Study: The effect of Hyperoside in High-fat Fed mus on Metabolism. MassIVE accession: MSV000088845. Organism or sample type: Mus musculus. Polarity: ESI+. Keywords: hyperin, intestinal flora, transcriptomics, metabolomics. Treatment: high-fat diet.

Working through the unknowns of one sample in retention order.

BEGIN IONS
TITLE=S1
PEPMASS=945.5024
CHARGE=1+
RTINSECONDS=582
421.3455 100 C30H45O+
141.0180 92 C6H5O4+
439.3564 46 C30H47O2+
85.0288 30 C4H5O2+
97.0287 26 C5H5O2+
109.1014 26 C8H13+
149.1323 25 C11H17+
95.0857 24 C7H11+
203.1792 23 C15H23+
201.1637 23 C15H21+
END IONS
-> C47H77O19+; most likely C47H76O19 as [M+H]+. No structure assigned. (p = 0.98).
Possible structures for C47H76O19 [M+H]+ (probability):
  Kudzusaponin SA2, CC1(C)CC2C3=CCC4C5(C)CCC(OC6OC(C(=O)O)C(O)C(O)C6OC6OC(CO)C(O)C(O)C6O)C(C)(CO)C5CCC4(C)C3(C)CCC2(C)C(OC2OCC(O)C(O)C2O)C1O (0.15)
  other (0.85)

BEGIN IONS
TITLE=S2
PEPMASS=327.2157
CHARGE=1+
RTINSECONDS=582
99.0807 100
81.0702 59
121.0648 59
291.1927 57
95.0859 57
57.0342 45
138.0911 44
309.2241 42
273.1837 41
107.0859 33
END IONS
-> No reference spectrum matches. No formula scored well. Mass differences fit 3 H2O to 273.1837. By mass alone: 138.0911 C8H12NO+, 121.0648 C8H9O+, 107.0859 C8H11+, 99.0807 C6H11O+, 95.0859 C7H11+, 81.0702 C6H9+.

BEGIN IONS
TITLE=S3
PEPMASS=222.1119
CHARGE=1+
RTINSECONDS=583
222.1121 100 C12H16NO3+ precursor
163.0751 36 C10H11O2+ (C2H5NO lost)
131.0491 28 C9H7O+ (C3H9NO2 lost)
180.1013 4 C10H14NO2+ (C2H2O lost)
137.0596 2 C8H9O2+ (C4H7NO lost)
178.1219 2 C11H16NO+ (CO2 lost)
60.0450 2 C2H6NO+
207.0878 1
103.0546 1
178.0946 1
END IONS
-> [M+H]+ of C12H15NO3; a weak lead is N-[3-(4-hydroxy-3-methoxyphenyl)prop-2-enyl]acetamide, COc1cc(C=CCNC(C)=O)ccc1O or something close to it. (p = 0.52).
Possible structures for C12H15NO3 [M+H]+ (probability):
  N-[3-(4-hydroxy-3-methoxyphenyl)prop-2-enyl]acetamide, COc1cc(C=CCNC(C)=O)ccc1O (0.39)
  other (0.61)

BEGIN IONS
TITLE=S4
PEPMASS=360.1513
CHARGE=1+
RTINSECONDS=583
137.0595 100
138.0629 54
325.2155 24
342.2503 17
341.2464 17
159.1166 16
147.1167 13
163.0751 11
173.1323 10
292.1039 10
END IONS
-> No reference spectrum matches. No formula scored well. By mass alone: 159.1166 C12H15+, 147.1167 C11H15+.

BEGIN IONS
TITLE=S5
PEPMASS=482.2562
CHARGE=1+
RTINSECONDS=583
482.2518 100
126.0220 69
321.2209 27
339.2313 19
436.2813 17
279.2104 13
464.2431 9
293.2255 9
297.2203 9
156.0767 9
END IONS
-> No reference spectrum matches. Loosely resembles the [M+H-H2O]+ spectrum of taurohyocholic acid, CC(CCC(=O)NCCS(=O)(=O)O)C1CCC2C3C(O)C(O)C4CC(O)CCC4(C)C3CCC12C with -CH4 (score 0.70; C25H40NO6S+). No formula scored well. By mass alone: 156.0767 C6H10N3O2+.

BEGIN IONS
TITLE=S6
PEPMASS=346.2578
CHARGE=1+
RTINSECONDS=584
130.1225 100
60.0451 44
328.2481 12 C18H34NO4+ (H2O lost)
301.1062 11
142.1225 10
293.2113 8 C18H29O3+ (2 H2O + NH3 lost)
95.0859 7 C7H11+
243.1019 7
160.1330 6 C8H18NO2+
211.1326 6
END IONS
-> Tentative composition C18H36NO5+. The call may need more than this one scan. (p = 0.59)

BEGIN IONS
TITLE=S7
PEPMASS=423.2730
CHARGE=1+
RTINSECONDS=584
269.1891 100
369.2428 88 C24H33O3+ (3 H2O lost)
351.2311 74 C24H31O2+ (H8O4 lost)
251.1794 58
253.1947 47
387.2532 44 C24H35O4+ (2 H2O lost)
271.2057 42 C19H27O+
167.0698 35 C9H11O3+
116.0706 34
95.0859 29 C7H11+
END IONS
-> C24H39O6+; most likely C24H38O6 as [M+H]+. No structure assigned. (p = 0.91)

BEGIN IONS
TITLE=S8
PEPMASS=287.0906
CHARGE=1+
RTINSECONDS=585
167.0336 100 C8H7O4+
287.0909 53 C16H15O5+ precursor
147.0438 11 C9H7O2+
121.0648 4 C8H9O+
END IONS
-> Likely Sakuranetin, COc1cc(O)c2c(c1)OC(c1ccc(O)cc1)CC2=O (C16H14O5, [M+H]+). (p = 0.72).
Possible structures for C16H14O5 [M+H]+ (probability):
  Sakuranetin, COc1cc(O)c2c(c1)OC(c1ccc(O)cc1)CC2=O (0.72)
  other (0.28)

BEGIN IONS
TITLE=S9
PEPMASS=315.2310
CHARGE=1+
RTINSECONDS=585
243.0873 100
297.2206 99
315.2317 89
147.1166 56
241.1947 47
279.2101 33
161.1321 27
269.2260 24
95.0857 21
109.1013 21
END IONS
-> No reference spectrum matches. No formula scored well. Mass differences fit H2O to 297.2206, 2 H2O to 279.2101, CH2O2 to 269.2260. By mass alone: 161.1321 C12H17+, 147.1166 C11H15+, 109.1013 C8H13+, 95.0857 C7H11+.

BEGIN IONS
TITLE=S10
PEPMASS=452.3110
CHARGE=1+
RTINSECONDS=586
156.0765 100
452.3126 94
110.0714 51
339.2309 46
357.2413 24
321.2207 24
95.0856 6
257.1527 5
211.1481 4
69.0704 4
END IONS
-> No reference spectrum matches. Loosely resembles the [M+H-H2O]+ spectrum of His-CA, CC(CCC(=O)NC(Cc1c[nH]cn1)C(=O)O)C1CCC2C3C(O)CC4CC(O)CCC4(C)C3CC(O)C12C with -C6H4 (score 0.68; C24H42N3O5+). Tentative formulas, best first: C24H42N3O5+ (score 0.67, explains 81%). The first would be C24H41N3O5 as [M+H]+. Assuming C24H42N3O5+: main product ions: 339.2309 C23H31O2+, 321.2207 C23H29O+, 211.1481 C16H19+, 156.0765 C6H10N3O2+, 110.0714 C5H8N3+, 95.0856 C7H11+.

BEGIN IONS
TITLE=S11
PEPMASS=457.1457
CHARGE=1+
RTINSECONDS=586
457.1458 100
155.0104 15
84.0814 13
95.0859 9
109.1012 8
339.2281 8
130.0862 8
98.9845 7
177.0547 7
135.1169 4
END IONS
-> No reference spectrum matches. No formula scored well. By mass alone: 135.1169 C10H15+, 130.0862 C6H12NO2+, 109.1012 C8H13+, 95.0859 C7H11+.

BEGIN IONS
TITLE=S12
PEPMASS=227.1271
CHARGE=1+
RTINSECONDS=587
167.0700 100 C9H11O3+ (C3H8O lost)
169.0857 81 C9H13O3+ (C3H6O lost)
163.1112 40 C11H15O+ (CH2O2 + H2O lost)
107.0857 30 C8H11+
181.9503 25
177.0541 25
145.1011 23 C11H13+ (CH6O4 lost)
121.1015 23 C9H13+
95.0859 22 C7H11+
135.1171 20 C10H15+ (C2H4O4 lost)
END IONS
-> C12H19O4+; most likely C12H18O4 as [M+H]+. No structure assigned. (p = 0.83)

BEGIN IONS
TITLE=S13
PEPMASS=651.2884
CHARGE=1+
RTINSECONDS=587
250.1433 100 C14H20NO3+
267.1698 84 C14H23N2O3+
167.0701 46 C9H11O3+
72.0813 33 C4H10N+
231.0647 29 C13H11O4+
107.0493 9 C7H7O+
137.0591 9 C8H9O2+
179.0696 7 C10H11O3+
367.1168 7 C21H19O6+
86.0969 5 C5H12N+
END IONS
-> Tentative composition C35H43N2O10+. (p = 0.69)

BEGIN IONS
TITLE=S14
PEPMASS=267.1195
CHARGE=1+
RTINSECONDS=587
267.1203 100 C12H20NaO5+ precursor
250.1427 39
72.0813 33
249.1644 26
95.0858 25 C7H11+
109.1010 17 C8H13+
71.0861 17 C5H11+
57.0706 15 C4H9+
81.0703 13 C6H9+
137.0595 11 C8H9O2+
END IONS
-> Tentative composition C12H20NaO5+. The call may need more than this one scan. (p = 0.56)

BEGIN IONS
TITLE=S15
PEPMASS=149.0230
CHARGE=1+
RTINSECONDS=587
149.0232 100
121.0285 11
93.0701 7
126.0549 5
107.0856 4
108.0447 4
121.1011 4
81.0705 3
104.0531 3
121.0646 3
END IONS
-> Composition C8H5O3+; not identified further.

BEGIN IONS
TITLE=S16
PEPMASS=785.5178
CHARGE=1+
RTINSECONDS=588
339.2311 100 C23H31O2+
357.2416 58 C23H33O3+
321.2206 37 C23H29O+
257.1533 9 C17H21O2+
311.2363 8 C22H31O+
279.2098 7 C21H27+
211.1478 7 C16H19+
303.2100 5 C23H27+
239.1425 5 C17H19O+
297.2203 4
END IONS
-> Tentative composition C46H73O10+. Likely class: Steroids and steroid derivatives. (p = 0.77).
Possible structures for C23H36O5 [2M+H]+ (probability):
  CC(CC(=O)O)C1CCC2C3C(=O)CC4CC(O)CCC4(C)C3CC(O)C12C (0.30)
  20,22-dihydrodigoxigenin, CC12CCC(O)CC1CCC1C2CC(O)C2(C)C(C3COC(=O)C3)CCC12O (0.14)
  CC12CCC(O)CC1CC(=O)C1C2CC(O)C2(C)C(CCCC(=O)O)CCC12 (0.04)
  other (0.52)

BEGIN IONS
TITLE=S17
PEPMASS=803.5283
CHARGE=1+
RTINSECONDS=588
339.2311 100 C23H31O2+
357.2418 69 C23H33O3+
321.2206 39 C23H29O+
257.1529 10 C17H21O2+
279.2101 8 C21H27+
311.2361 7 C22H31O+
211.1477 6 C16H19+
303.2109 5 C23H27+
375.2524 5 C23H35O4+
239.1424 5 C17H19O+
END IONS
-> Tentative composition C46H75O11+. Another ion of the same compound would help confirm this. (p = 0.73)

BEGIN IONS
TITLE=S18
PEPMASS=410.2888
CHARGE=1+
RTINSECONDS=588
339.2311 100 C23H31O2+ (H9NO3 lost)
357.2416 68 C23H33O3+ (2 H2O + NH3 lost)
321.2208 35 C23H29O+ (H11NO4 lost)
279.2102 19 C21H27+
197.1325 17 C15H17+
257.1534 16
225.1629 13 C17H21+
211.1474 12 C16H19+
338.2176 12
95.0856 10 C7H11+
END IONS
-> [M+NH4]+ of C23H36O5; a weak lead is CC(CC(=O)O)C1CCC2C3C(=O)CC4CC(O)CCC4(C)C3CC(O)C12C or something close to it. (p = 0.52).
Possible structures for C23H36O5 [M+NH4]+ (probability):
  CC(CC(=O)O)C1CCC2C3C(=O)CC4CC(O)CCC4(C)C3CC(O)C12C (0.28)
  CC12CCC(O)CC1CC(=O)C1C2CC(O)C2(C)C(CCCC(=O)O)CCC12 (0.05)
  CC(CCC(=O)O)C1CCC2C3C(O)CC4CC(O)CCC4(C)C3CC3OC312 (0.04)
  other (0.63)

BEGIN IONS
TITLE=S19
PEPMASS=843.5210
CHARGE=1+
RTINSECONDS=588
371.2550 100 C22H36NaO3+
433.2556 70 C23H38NaO6+
415.2448 37 C23H36NaO5+
END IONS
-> Tentative composition C46H76NaO12+. (p = 0.73)

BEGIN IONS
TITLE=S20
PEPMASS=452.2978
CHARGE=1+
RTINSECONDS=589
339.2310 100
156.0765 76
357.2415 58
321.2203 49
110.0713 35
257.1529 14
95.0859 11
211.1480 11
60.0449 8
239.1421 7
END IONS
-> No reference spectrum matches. No formula scored well. By mass alone: 156.0765 C6H10N3O2+, 110.0713 C5H8N3+, 95.0859 C7H11+.

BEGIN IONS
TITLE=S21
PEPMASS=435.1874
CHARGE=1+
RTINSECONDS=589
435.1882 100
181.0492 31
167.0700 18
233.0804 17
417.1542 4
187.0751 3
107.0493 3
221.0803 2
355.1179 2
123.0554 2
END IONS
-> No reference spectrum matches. No formula scored well. By mass alone: 123.0554 C6H7N2O+, 107.0493 C7H7O+.

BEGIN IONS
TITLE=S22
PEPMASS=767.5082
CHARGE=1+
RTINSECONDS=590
339.2310 100 C23H31O2+
357.2418 55 C23H33O3+
321.2210 38 C23H29O+
121.0647 11 C8H9O+
347.1357 11
157.1004 9 C12H13+
211.1480 9 C16H19+
279.2108 8 C21H27+
311.2361 7 C22H31O+
131.0854 7 C10H11+
END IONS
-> Tentative composition C46H71O9+. Another ion of the same compound would help confirm this. (p = 0.68)

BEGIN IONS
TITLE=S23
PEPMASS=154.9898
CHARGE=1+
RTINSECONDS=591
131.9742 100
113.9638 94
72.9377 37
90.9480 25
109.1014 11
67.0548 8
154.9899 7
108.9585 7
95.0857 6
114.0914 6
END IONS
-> Reads as inorganic or metal-containing ion. (p = 0.80)

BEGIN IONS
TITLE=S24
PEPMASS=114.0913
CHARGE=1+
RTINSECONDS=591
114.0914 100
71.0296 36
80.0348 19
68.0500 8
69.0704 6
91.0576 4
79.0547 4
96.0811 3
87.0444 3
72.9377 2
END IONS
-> C6H12NO+; most likely C6H11NO as [M+H]+. No structure assigned.

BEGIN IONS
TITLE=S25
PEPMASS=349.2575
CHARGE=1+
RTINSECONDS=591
142.0861 100
277.2163 96 C18H29O2+ (H8O4 lost)
95.0858 54 C7H11+
135.1167 52 C10H15+
121.1012 46 C9H13+
149.0738 44
81.0702 44 C6H9+
219.1156 42
259.2058 38 C18H27O+ (H10O5 lost)
331.1660 34
END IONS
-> C18H37O6+; most likely C18H36O6 as [M+H]+. No structure assigned. (p = 0.94).
Possible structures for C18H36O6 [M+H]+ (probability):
  9,10,12,13-Tetrahydroxyoctadecanoic acid, CCCCCC(O)C(O)CC(O)C(O)CCCCCCCC(=O)O (0.19)
  O=C(O)CCCCCCCC(O)CCC(O)C(O)CCCCCO (in silico) (0.05)
  other (0.76)

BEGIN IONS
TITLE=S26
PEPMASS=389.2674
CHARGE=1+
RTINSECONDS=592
353.2468 100 C24H33O2+ (2 H2O lost)
371.2575 88 C24H35O3+ (H2O lost)
335.2363 39 C24H31O+ (3 H2O lost)
253.1944 27 C19H25+
159.1165 26 C12H15+
211.1481 23 C16H19+
95.0858 20 C7H11+
271.2048 19 C19H27O+
161.1321 18 C12H17+
255.2107 17 C19H27+
END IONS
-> Likely CC(CCC(=O)O)C1CCC2C3C(O)C(O)C4CC(O)CCC4(C)C3CC(O)C12C or a close isomer (C24H40O6, [M+H-2H2O]+). Likely class: Steroids and steroid derivatives. (p = 0.82).
Possible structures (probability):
  3beta,7alpha,12alpha-Trihydroxychol-5-en-24-oic Acid, CC(CCC(=O)O)C1CCC2C3C(O)C=C4CC(O)CCC4(C)C3CC(O)C12C as [M+H-H2O]+ (0.11)
  CC(CCC(=O)O)C1CCC2C3C(O)C(O)C4CC(O)CCC4(C)C3CC(O)C12C as [M+H-2H2O]+ (0.05)
  CC(CCC(=O)O)C1CCC2C3C(=O)C(O)C4CC(O)CCC4(C)C3CCC12C as [M+H-H2O]+ (0.04)
  other (0.80)

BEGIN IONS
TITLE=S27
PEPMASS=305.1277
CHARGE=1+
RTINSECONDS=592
147.0438 100 C9H7O2+
154.0648 84 C11H8N+
211.0864 37 C13H11N2O+ (C6H6O lost)
159.0915 20 C10H11N2+
168.0807 15 C12H10N+
269.1893 8
95.0860 6 C7H11+
109.0651 6 C7H9O+
95.0492 5 C6H7O+
287.1999 5
END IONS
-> C19H17N2O2+; most likely C19H16N2O2 as [M+H]+. No structure assigned. (p = 0.82).
Possible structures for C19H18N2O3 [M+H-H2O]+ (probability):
  N-(p-Coumaroyl) serotonin, O=C(C=Cc1ccc(O)cc1)NCCc1c[nH]c2ccc(O)cc12 (0.12)
  other (0.88)

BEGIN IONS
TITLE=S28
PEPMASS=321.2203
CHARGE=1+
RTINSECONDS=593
321.2203 100 C23H29O+ precursor
217.0855 15
303.2106 12 C23H27+ (H2O lost)
239.1429 10 C17H19O+ (C6H10 lost)
231.1011 9
148.0755 8
197.1323 7 C15H17+
213.1272 7 C15H17O+
95.0861 7 C7H11+
167.0898 7
END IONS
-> Composition C23H29O+; not identified further. Another ion of the same compound would help confirm this. (p = 0.93)

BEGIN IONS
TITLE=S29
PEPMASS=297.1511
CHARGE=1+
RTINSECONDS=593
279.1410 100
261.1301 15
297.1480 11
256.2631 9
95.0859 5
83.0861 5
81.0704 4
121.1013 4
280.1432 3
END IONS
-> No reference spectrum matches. Tentative formulas, best first: C16H25O3S+ (score 0.89, explains 63%). The first would be C16H24O3S as [M+H]+. Assuming C16H25O3S+: fragment formulas: 279.1410 C16H23O2S+, 261.1301 C16H21OS+, 95.0859 C7H11+, 83.0861 C6H11+. Mass differences fit H2O to 279.1410, 2 H2O to 261.1301.

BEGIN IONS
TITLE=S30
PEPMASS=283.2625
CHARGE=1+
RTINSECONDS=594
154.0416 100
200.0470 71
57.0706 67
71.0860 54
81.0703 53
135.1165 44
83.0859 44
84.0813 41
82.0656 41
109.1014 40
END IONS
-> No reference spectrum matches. No formula scored well. By mass alone: 109.1014 C8H13+, 83.0859 C6H11+, 82.0656 C5H8N+, 81.0703 C6H9+.

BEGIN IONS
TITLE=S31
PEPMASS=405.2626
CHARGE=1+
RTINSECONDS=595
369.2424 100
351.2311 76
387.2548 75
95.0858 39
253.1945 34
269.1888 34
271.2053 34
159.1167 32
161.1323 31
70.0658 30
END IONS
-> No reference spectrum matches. No formula scored well. Mass differences fit 2 H2O to 369.2424, 3 H2O to 351.2311. By mass alone: 161.1323 C12H17+, 159.1167 C12H15+, 95.0858 C7H11+.

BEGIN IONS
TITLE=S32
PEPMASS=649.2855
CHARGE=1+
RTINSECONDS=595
305.1490 100 C16H21N2O4+
477.1884 72 C26H27N3O6+•
476.1808 71 C26H26N3O6+
617.2605 29 C33H37N4O8+ (CH4O lost)
287.1385 24 C16H19N2O3+
303.1331 23 C16H19N2O4+
140.0705 22 C7H10NO2+
321.1437 21 C16H21N2O5+
418.1768 20 C24H24N3O4+
313.1176 16 C17H17N2O4+
END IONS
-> Tentative composition C34H41N4O9+. (p = 0.61)

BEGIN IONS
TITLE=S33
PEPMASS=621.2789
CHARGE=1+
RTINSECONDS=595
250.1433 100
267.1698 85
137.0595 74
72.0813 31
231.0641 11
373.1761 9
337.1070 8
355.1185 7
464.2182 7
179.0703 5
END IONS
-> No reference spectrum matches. Tentative formulas, best first: C34H41N2O9+ (score 0.21, explains 82%).

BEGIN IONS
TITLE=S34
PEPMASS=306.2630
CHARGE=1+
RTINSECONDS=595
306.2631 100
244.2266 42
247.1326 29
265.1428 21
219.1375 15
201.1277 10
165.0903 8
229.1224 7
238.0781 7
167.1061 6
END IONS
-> Tentative composition C16H36NO4+. The call may need more than this one scan.
